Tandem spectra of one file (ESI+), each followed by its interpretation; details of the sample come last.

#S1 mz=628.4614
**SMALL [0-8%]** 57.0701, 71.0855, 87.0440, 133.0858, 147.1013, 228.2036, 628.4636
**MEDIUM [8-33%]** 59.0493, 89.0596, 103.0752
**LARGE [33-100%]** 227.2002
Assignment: [M+NH4]+ of C31H62O11; a weak lead is CCCCCCCCCCCC(=O)OCCOCCOCCOCCOCCOCCOCCOCCOCCOC or something close to it. Observed at 7.4 min.
Ranked candidates for C31H62O11 [M+NH4]+: CCCCCCCCCCCC(=O)OCCOCCOCCOCCOCCOCCOCCOCCOCCOC: 64%; none of these: 36%
Peak assignments: 57.0701 = C4H9+; 59.0493 = C3H7O+; 71.0855 = C5H11+; 87.0440 = C4H7O2+; 89.0596 = C4H9O2+; 103.0752 = C5H11O2+; 133.0858 = C6H13O3+; 147.1013 = C7H15O3+; 227.2002 = C14H27O2+; 628.4636 = precursor

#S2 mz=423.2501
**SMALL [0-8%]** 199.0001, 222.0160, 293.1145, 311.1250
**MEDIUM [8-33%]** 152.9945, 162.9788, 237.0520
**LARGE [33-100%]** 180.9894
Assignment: [M+H]+ of C20H39O7P, probably dibutyl 2-dibutoxyphosphorylbutanedioate, CCCCOC(=O)CC(C(=O)OCCCC)P(=O)(OCCCC)OCCCC. Observed at 7.4 min.
Ranked candidates for C20H39O7P [M+H]+: dibutyl 2-dibutoxyphosphorylbutanedioate, CCCCOC(=O)CC(C(=O)OCCCC)P(=O)(OCCCC)OCCCC: 75%; none of these: 25%
Peak assignments: 152.9945 = C3H6O5P+; 162.9788 = C4H4O5P+; 180.9894 = C4H6O6P+; 199.0001 = C4H8O7P+; 237.0520 = C8H14O6P+; 293.1145 = C12H22O6P+; 311.1250 = C12H24O7P+

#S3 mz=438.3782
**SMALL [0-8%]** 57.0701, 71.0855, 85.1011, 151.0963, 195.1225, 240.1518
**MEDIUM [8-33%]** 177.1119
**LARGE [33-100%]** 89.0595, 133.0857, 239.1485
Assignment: C23H52NO6+; most likely C23H48O6 as [M+NH4]+. No structure assigned. Class: Organooxygen compounds. Observed at 7.6 min.
Ranked candidates for C23H48O6 [M+NH4]+: 2-[2-[2-[2-(2-tridecoxyethoxy)ethoxy]ethoxy]ethoxy]ethanol, CCCCCCCCCCCCCOCCOCCOCCOCCOCCO: 20%; CCCCCCCCCCCC(C)OCCOCCOCCOCCOCCO (in silico): 11%; none of these: 69%
Peak assignments: 57.0701 = C4H9+; 71.0855 = C5H11+; 85.1011 = C6H13+; 151.0963 = C6H15O4+; 195.1225 = C8H19O5+; 239.1485 = C10H23O6+

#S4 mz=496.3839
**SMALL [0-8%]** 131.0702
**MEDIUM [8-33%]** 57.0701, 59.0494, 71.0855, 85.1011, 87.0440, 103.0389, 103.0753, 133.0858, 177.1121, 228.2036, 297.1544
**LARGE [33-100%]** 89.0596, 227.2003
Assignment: C25H54NO8+; most likely C25H50O8 as [M+NH4]+. No structure assigned. Observed at 7.5 min.
Ranked candidates for C25H50O8 [M+NH4]+: CCCCCCCCCCCC(=O)OCCOCCOCCOCCOCCOCCOC: 9%; CCCCCCCCCCCCCOCCOCCOCCOCCOCCOCC(=O)O: 4%; none of these: 87%
Peak assignments: 57.0701 = C4H9+; 59.0494 = C3H7O+; 71.0855 = C5H11+; 85.1011 = C6H13+; 87.0440 = C4H7O2+; 89.0596 = C4H9O2+; 103.0389 = C4H7O3+; 103.0753 = C5H11O2+; 131.0702 = C6H11O3+; 133.0858 = C6H13O3+; 177.1121 = C8H17O4+; 227.2003 = C14H27O2+; 297.1544 = C12H25O8+

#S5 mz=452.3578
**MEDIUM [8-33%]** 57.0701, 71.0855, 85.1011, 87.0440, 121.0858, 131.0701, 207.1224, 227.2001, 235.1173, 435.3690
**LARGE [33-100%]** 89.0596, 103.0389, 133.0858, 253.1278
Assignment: C23H50NO7+; most likely C23H46O7 as [M+NH4]+. No structure assigned. Observed at 7.6 min.
Ranked candidates for C23H46O7 [M+NH4]+: CCCCCCCCCCCCCOC(=O)COCCOCCOCCOCCO: 22%; CCCCCCCCCCCCCOCCOCCOCCOCCOCC(=O)O: 4%; none of these: 74%
Peak assignments: 57.0701 = C4H9+; 71.0855 = C5H11+; 85.1011 = C6H13+; 87.0440 = C4H7O2+; 89.0596 = C4H9O2+; 103.0389 = C4H7O3+; 121.0858 = C5H13O3+; 131.0701 = C6H11O3+; 133.0858 = C6H13O3+; 207.1224 = C9H19O5+; 227.2001 = C14H27O2+; 235.1173 = C10H19O6+; 253.1278 = C10H21O7+

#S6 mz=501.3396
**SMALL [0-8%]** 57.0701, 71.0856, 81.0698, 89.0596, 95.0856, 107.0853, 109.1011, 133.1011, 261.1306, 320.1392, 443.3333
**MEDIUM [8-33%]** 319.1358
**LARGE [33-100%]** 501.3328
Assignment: Low-mass fragments fit 133.1011 C10H13+, 95.0856 C7H11+, 89.0596 C4H9O2+, 81.0698 C6H9+, 57.0701 C4H9+. Formula candidates: C31H49O3S+ (score 0.24, explains 85%); C25H50NaO8+ (score 0.11, explains 89%). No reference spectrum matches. Observed at 7.6 min.

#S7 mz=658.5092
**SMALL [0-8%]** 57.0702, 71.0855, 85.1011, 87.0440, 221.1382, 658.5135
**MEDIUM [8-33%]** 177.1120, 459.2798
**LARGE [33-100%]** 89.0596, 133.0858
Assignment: C33H72NO11+; most likely C33H68O11 as [M+NH4]+. No structure assigned. Class: Organooxygen compounds. Observed at 7.5 min.
Ranked candidates for C33H68O11 [M+NH4]+: C13-Alcohol-10-ethoxylate, CCCCCCCCCCCCCOCCOCCOCCOCCOCCOCCOCCOCCOCCOCCO: 23%; CCCCCCCCCCCC(C)OCCOCCOCCOCCOCCOCCOCCOCCOCCOCCO: 20%; CC(C)CCCCCCCCCCOCCOCCOCCOCCOCCOCCOCCOCCOCCOCCO: 5%; none of these: 52%
Peak assignments: 57.0702 = C4H9+; 71.0855 = C5H11+; 85.1011 = C6H13+; 87.0440 = C4H7O2+; 89.0596 = C4H9O2+; 133.0858 = C6H13O3+; 177.1120 = C8H17O4+; 221.1382 = C10H21O5+; 459.2798 = C20H43O11+; 658.5135 = precursor

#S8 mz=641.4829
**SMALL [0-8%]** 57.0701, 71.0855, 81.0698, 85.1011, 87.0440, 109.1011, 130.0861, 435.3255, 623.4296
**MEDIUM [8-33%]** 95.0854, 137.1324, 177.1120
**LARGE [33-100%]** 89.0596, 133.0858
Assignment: C33H69O11+; most likely C33H68O11 as [M+H]+. No structure assigned. Observed at 7.5 min.
Ranked candidates for C33H68O11 [M+H]+: C13-Alcohol-10-ethoxylate, CCCCCCCCCCCCCOCCOCCOCCOCCOCCOCCOCCOCCOCCOCCO: 16%; none of these: 84%
Peak assignments: 57.0701 = C4H9+; 71.0855 = C5H11+; 81.0698 = C6H9+; 85.1011 = C6H13+; 87.0440 = C4H7O2+; 89.0596 = C4H9O2+; 95.0854 = C7H11+; 109.1011 = C8H13+; 133.0858 = C6H13O3+; 137.1324 = C10H17+; 177.1120 = C8H17O4+

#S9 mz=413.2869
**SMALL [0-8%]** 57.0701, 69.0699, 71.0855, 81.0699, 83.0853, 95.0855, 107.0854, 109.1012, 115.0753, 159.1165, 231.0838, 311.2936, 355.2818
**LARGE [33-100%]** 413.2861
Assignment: Tentative composition C21H42NaO6+. Observed at 7.6 min.
Peak assignments: 57.0701 = C4H9+; 69.0699 = C5H9+; 71.0855 = C5H11+; 81.0699 = C6H9+; 83.0853 = C6H11+; 95.0855 = C7H11+; 107.0854 = C8H11+; 109.1012 = C8H13+; 115.0753 = C6H11O2+; 159.1165 = C12H15+; 231.0838 = C8H16NaO6+; 311.2936 = C20H39O2+; 355.2818 = C19H40NaO4+ (loss of C2H2O2); 413.2861 = precursor

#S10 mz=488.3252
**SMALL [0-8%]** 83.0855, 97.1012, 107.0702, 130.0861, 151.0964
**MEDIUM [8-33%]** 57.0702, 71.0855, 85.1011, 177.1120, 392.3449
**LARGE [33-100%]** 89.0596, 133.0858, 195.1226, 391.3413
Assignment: Likely CCCCCCCCCCCCCCOCCOCCOCCOCCOS(=O)(=O)O or a close isomer (C22H46O8S, [M+NH4]+). Observed at 7.5 min.
Ranked candidates for C22H46O8S [M+NH4]+: CCCCCCCCCCCCCCOCCOCCOCCOCCOS(=O)(=O)O: 72%; none of these: 28%
Peak assignments: 57.0702 = C4H9+; 71.0855 = C5H11+; 83.0855 = C6H11+; 85.1011 = C6H13+; 89.0596 = C4H9O2+; 97.1012 = C7H13+; 107.0702 = C4H11O3+; 133.0858 = C6H13O3+; 151.0964 = C6H15O4+; 177.1120 = C8H17O4+; 195.1226 = C8H19O5+; 391.3413 = C22H47O5+ (loss of H3NO3S)

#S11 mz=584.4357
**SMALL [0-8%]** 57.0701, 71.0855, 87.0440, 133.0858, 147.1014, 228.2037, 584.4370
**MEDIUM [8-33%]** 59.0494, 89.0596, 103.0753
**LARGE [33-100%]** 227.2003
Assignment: Likely CCCCCCCCCCCC(=O)OCCOCCOCCOCCOCCOCCOCCOCCOC or a close isomer (C29H58O10, [M+NH4]+). Class: Fatty Acyls. Observed at 7.5 min.
Ranked candidates for C29H58O10 [M+NH4]+: CCCCCCCCCCCC(=O)OCCOCCOCCOCCOCCOCCOCCOCCOC: 72%; none of these: 28%
Peak assignments: 57.0701 = C4H9+; 59.0494 = C3H7O+; 71.0855 = C5H11+; 87.0440 = C4H7O2+; 89.0596 = C4H9O2+; 103.0753 = C5H11O2+; 133.0858 = C6H13O3+; 147.1014 = C7H15O3+; 227.2003 = C14H27O2+; 584.4370 = precursor

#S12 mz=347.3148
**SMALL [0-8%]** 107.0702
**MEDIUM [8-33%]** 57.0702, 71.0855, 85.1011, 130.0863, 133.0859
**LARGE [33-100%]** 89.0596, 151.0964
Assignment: Likely 2-[2-(2-tetradecoxyethoxy)ethoxy]ethanol, CCCCCCCCCCCCCCOCCOCCOCCO or a close isomer (C20H42O4, [M+H]+). Observed at 7.5 min.
Ranked candidates for C20H42O4 [M+H]+: 2-[2-(2-tetradecoxyethoxy)ethoxy]ethanol, CCCCCCCCCCCCCCOCCOCCOCCO: 71%; none of these: 29%
Peak assignments: 57.0702 = C4H9+; 71.0855 = C5H11+; 85.1011 = C6H13+; 107.0702 = C4H11O3+; 151.0964 = C6H15O4+

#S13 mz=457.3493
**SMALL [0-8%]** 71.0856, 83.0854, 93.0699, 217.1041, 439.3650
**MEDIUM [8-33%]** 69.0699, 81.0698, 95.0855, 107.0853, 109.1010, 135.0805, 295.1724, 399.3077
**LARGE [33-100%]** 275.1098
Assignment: Low-mass fragments fit 135.0805 C9H11O+, 109.1010 C8H13+, 107.0853 C8H11+, 95.0855 C7H11+, 93.0699 C7H9+, 83.0854 C6H11+, 81.0698 C6H9+, 71.0856 C5H11+, 69.0699 C5H9+. No formula scored well. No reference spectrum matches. Observed at 7.6 min.

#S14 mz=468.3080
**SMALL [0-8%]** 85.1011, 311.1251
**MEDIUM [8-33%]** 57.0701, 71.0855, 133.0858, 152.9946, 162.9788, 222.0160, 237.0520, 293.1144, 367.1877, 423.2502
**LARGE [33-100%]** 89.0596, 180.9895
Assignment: Tentative composition C22H47NO7P+. Observed at 7.5 min.
Peak assignments: 57.0701 = C4H9+; 71.0855 = C5H11+; 85.1011 = C6H13+; 89.0596 = C4H9O2+; 133.0858 = C6H13O3+; 152.9946 = C3H6O5P+; 162.9788 = C4H4O5P+; 180.9895 = C4H6O6P+; 237.0520 = C8H14O6P+; 311.1251 = C12H24O7P+; 367.1877 = C16H32O7P+; 423.2502 = C20H40O7P+ (loss of C2H7N)

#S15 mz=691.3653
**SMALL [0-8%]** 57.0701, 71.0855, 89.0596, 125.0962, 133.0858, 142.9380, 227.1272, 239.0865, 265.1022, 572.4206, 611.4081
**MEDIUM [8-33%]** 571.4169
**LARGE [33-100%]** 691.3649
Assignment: Low-mass fragments fit 133.0858 C6H13O3+, 89.0596 C4H9O2+. No formula scored well. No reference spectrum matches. Observed at 7.7 min.

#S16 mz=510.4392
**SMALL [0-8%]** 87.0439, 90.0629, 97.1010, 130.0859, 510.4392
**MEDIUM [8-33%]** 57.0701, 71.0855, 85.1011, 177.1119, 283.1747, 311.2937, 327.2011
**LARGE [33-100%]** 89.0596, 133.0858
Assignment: Low-mass fragments fit 133.0858 C6H13O3+, 130.0859 C6H12NO2+, 97.1010 C7H13+, 89.0596 C4H9O2+, 87.0439 C4H7O2+, 85.1011 C6H13+, 71.0855 C5H11+, 57.0701 C4H9+. Often a marker: 133.0858 (polyethylene glycol unit), 89.0596 (polyethylene glycol unit); isomers are possible. No formula scored well. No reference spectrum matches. Observed at 7.6 min.

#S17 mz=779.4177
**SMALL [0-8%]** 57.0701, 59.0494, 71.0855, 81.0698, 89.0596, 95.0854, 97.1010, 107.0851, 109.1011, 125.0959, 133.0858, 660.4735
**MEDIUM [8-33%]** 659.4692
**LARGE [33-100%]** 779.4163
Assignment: Low-mass fragments fit 133.0858 C6H13O3+, 125.0959 C8H13O+, 109.1011 C8H13+, 95.0854 C7H11+, 89.0596 C4H9O2+, 81.0698 C6H9+, 71.0855 C5H11+, 59.0494 C3H7O+, 57.0701 C4H9+. Often a marker: 89.0596 (polyethylene glycol unit); isomers are possible. No formula scored well. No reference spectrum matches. Observed at 7.7 min.

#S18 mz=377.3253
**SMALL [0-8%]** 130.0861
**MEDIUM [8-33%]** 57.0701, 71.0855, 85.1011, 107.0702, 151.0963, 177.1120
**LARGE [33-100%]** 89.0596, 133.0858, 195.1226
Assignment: [M+H]+ of C21H44O5; a weak lead is 2-[2-[2-(2-tridecoxyethoxy)ethoxy]ethoxy]ethanol, CCCCCCCCCCCCCOCCOCCOCCOCCO or something close to it. Class: Organooxygen compounds. Observed at 7.7 min.
Ranked candidates for C21H44O5 [M+H]+: 2-[2-[2-(2-tridecoxyethoxy)ethoxy]ethoxy]ethanol, CCCCCCCCCCCCCOCCOCCOCCOCCO: 58%; none of these: 42%
Peak assignments: 57.0701 = C4H9+; 71.0855 = C5H11+; 85.1011 = C6H13+; 107.0702 = C4H11O3+; 151.0963 = C6H15O4+; 195.1226 = C8H19O5+

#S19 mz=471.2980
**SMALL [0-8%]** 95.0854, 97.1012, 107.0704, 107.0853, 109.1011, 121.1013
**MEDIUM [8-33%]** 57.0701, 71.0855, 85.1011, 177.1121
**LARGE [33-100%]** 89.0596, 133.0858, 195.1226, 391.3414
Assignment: C22H47O8S+; most likely C22H46O8S as [M+H]+. No structure assigned. Observed at 7.6 min.
Ranked candidates for C22H46O8S [M+H]+: CCCCCCCCCCCCCCOCCOCCOCCOCCOS(=O)(=O)O: 49%; none of these: 51%
Peak assignments: 57.0701 = C4H9+; 71.0855 = C5H11+; 85.1011 = C6H13+; 89.0596 = C4H9O2+; 95.0854 = C7H11+; 97.1012 = C7H13+; 107.0704 = C4H11O3+; 107.0853 = C8H11+; 109.1011 = C8H13+; 121.1013 = C9H13+; 133.0858 = C6H13O3+; 177.1121 = C8H17O4+; 195.1226 = C8H19O5+; 391.3414 = C22H47O5+ (loss of SO3)

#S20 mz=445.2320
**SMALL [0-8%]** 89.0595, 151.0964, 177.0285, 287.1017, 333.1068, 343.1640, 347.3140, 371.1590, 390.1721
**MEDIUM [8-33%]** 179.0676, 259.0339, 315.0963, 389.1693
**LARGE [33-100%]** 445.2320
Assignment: Tentatively dibutyl 2-dibutoxyphosphorylbutanedioate, CCCCOC(=O)CC(C(=O)OCCCC)P(=O)(OCCCC)OCCCC (C20H39O7P, [M+Na]+). Observed at 7.4 min.
Ranked candidates for C20H39O7P [M+Na]+: dibutyl 2-dibutoxyphosphorylbutanedioate, CCCCOC(=O)CC(C(=O)OCCCC)P(=O)(OCCCC)OCCCC: 54%; CC(C)COC(=O)CC(C(=O)OCC(C)C)P(=O)(OCC(C)C)OCC(C)C (in silico): 6%; none of these: 40%
Peak assignments: 89.0595 = C4H9O2+; 151.0964 = C6H15O4+; 177.0285 = C4H11NaO4P+; 179.0676 = C8H12NaO3+; 259.0339 = C8H13NaO6P+; 287.1017 = C11H21NaO5P+; 315.0963 = C12H21NaO6P+; 333.1068 = C12H23NaO7P+; 343.1640 = C15H29NaO5P+; 371.1590 = C16H29NaO6P+ (loss of C4H10O); 389.1693 = C16H31NaO7P+ (loss of C4H8); 445.2320 = precursor

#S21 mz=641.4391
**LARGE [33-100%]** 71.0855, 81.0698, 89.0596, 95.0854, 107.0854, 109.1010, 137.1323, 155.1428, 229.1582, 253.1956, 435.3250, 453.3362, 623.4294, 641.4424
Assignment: Tentative composition C39H61O7+. This ion alone may not settle the call. Observed at 7.4 min.
Peak assignments: 71.0855 = C5H11+; 81.0698 = C6H9+; 95.0854 = C7H11+; 107.0854 = C8H11+; 109.1010 = C8H13+; 137.1323 = C10H17+; 155.1428 = C10H19O+; 229.1582 = C16H21O+; 253.1956 = C19H25+; 435.3250 = C30H43O2+; 453.3362 = C30H45O3+; 623.4294 = C39H59O6+ (loss of H2O); 641.4424 = precursor

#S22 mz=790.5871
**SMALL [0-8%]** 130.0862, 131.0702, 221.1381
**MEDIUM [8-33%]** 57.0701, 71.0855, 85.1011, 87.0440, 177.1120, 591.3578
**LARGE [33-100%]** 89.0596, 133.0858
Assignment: C39H84NO14+; most likely C39H80O14 as [M+NH4]+. No structure assigned. Class: Organooxygen compounds. Observed at 7.5 min.
Ranked candidates for C39H80O14 [M+NH4]+: CCCCCCCCCCCCCOCCOCCOCCOCCOCCOCCOCCOCCOCCOCCOCCOCCOCCO: 30%; CCCCCCCCCCCC(C)OCCOCCOCCOCCOCCOCCOCCOCCOCCOCCOCCOCCOCCO (in silico): 4%; CC(C)CCCCCCCCCCOCCOCCOCCOCCOCCOCCOCCOCCOCCOCCOCCOCCOCCO: 4%; none of these: 62%
Peak assignments: 57.0701 = C4H9+; 71.0855 = C5H11+; 85.1011 = C6H13+; 87.0440 = C4H7O2+; 89.0596 = C4H9O2+; 131.0702 = C6H11O3+; 133.0858 = C6H13O3+; 177.1120 = C8H17O4+; 221.1381 = C10H21O5+; 591.3578 = C26H55O14+

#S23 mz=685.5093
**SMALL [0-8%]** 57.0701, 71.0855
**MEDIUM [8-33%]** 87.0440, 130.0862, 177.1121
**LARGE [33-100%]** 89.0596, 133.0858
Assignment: Tentative composition C35H73O12+. This ion alone may not settle the call. Observed at 7.5 min.
Peak assignments: 57.0701 = C4H9+; 71.0855 = C5H11+; 87.0440 = C4H7O2+; 89.0596 = C4H9O2+; 133.0858 = C6H13O3+; 177.1121 = C8H17O4+

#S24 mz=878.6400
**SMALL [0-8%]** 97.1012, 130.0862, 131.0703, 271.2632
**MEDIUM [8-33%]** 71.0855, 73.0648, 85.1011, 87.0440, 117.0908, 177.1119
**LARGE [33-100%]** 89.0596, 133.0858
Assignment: [M+NH4]+ of C43H88O16; a weak lead is CCCCCCCCCCCCCOCCOCCOCCOCCOCCOCCOCCOCCOCCOCCOCCOCCOCCOCCOCCO or something close to it. Observed at 7.5 min.
Ranked candidates for C43H88O16 [M+NH4]+: CCCCCCCCCCCCCOCCOCCOCCOCCOCCOCCOCCOCCOCCOCCOCCOCCOCCOCCOCCO: 28%; CC(C)CCCCCCCCCCOCCOCCOCCOCCOCCOCCOCCOCCOCCOCCOCCOCCOCCOCCOCCO: 7%; none of these: 65%
Peak assignments: 71.0855 = C5H11+; 73.0648 = C4H9O+; 85.1011 = C6H13+; 87.0440 = C4H7O2+; 89.0596 = C4H9O2+; 97.1012 = C7H13+; 117.0908 = C6H13O2+; 131.0703 = C6H11O3+; 133.0858 = C6H13O3+; 177.1119 = C8H17O4+; 271.2632 = C17H35O2+

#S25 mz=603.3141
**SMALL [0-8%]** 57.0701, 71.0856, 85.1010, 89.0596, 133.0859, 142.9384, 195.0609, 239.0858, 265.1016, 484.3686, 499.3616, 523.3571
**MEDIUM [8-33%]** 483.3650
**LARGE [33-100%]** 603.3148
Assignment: Precursor loses SO3 to 523.3571. Low-mass fragments fit 133.0859 C6H13O3+, 89.0596 C4H9O2+, 85.1010 C6H13+, 71.0856 C5H11+, 57.0701 C4H9+. Often a marker: 89.0596 (polyethylene glycol unit); isomers are possible. No formula scored well. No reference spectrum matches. Observed at 7.6 min.

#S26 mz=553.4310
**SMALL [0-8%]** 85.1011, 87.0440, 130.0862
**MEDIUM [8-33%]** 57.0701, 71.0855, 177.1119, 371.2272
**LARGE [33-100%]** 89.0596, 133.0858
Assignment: C29H61O9+; most likely C29H60O9 as [M+H]+. No structure assigned. Observed at 7.5 min.
Ranked candidates for C29H60O9 [M+H]+: CCCCCCCCCCCC(C)OCCOCCOCCOCCOCCOCCOCCOCCO: 14%; CCCCCCCCCCCCCOCCOCCOCCOCCOCCOCCOCCOCCO: 11%; none of these: 75%
Peak assignments: 57.0701 = C4H9+; 71.0855 = C5H11+; 85.1011 = C6H13+; 87.0440 = C4H7O2+; 89.0596 = C4H9O2+; 133.0858 = C6H13O3+; 177.1119 = C8H17O4+; 371.2272 = C16H35O9+

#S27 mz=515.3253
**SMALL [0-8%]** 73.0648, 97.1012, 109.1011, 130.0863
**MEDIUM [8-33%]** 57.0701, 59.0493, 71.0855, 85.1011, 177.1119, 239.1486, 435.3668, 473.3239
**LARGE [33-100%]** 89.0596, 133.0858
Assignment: Tentative composition C24H51O9S+. Observed at 7.6 min.
Ranked candidates for C24H50O9S [M+H]+: CCCCCCCCCCCCCCOCCOCCOCCOCCOCCOS(=O)(=O)O: 29%; none of these: 71%
Peak assignments: 57.0701 = C4H9+; 59.0493 = C3H7O+; 71.0855 = C5H11+; 73.0648 = C4H9O+; 85.1011 = C6H13+; 89.0596 = C4H9O2+; 97.1012 = C7H13+; 109.1011 = C8H13+; 133.0858 = C6H13O3+; 177.1119 = C8H17O4+; 239.1486 = C10H23O6+; 435.3668 = C24H51O6+ (loss of SO3)

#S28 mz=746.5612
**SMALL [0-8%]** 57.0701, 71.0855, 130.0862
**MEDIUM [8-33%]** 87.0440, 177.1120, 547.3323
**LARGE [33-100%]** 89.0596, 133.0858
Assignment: Tentative composition C37H80NO13+. Class: Organooxygen compounds. Observed at 7.5 min.
Ranked candidates for C37H76O13 [M+NH4]+: CCCCCCCCCCCCCOCCOCCOCCOCCOCCOCCOCCOCCOCCOCCOCCOCCO: 16%; CCCCCCCCCCCC(C)OCCOCCOCCOCCOCCOCCOCCOCCOCCOCCOCCOCCO (in silico): 6%; none of these: 78%
Peak assignments: 57.0701 = C4H9+; 71.0855 = C5H11+; 87.0440 = C4H7O2+; 89.0596 = C4H9O2+; 133.0858 = C6H13O3+; 177.1120 = C8H17O4+; 547.3323 = C24H51O13+

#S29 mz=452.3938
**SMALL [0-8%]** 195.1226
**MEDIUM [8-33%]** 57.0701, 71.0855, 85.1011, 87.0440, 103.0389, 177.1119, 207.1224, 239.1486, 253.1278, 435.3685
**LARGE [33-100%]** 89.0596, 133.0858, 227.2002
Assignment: [M+NH4]+ of C24H50O6; a weak lead is CCCCCCCCCCCCCCOCCOCCOCCOCCOCCO or something close to it. Class: Organooxygen compounds. Observed at 7.6 min.
Ranked candidates for C24H50O6 [M+NH4]+: CCCCCCCCCCCCCCOCCOCCOCCOCCOCCO: 62%; none of these: 38%
Peak assignments: 57.0701 = C4H9+; 71.0855 = C5H11+; 85.1011 = C6H13+; 87.0440 = C4H7O2+; 103.0389 = C4H7O3+; 195.1226 = C8H19O5+; 207.1224 = C9H19O5+; 227.2002 = C14H27O2+; 239.1486 = C10H23O6+; 435.3685 = C24H51O6+ (loss of NH3)

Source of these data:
Source given for the study: built environment
Mass spectrometer: Q Exactive
Preparation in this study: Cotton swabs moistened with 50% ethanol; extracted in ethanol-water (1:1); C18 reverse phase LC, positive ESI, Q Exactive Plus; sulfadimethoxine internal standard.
Extract: 50% ethanol
Material: metal surface swab
Method: C18 positive ESI Q Exactive Plus
Setting: teaching building
Surface location: floor_addIfOfficeOrLab
Study: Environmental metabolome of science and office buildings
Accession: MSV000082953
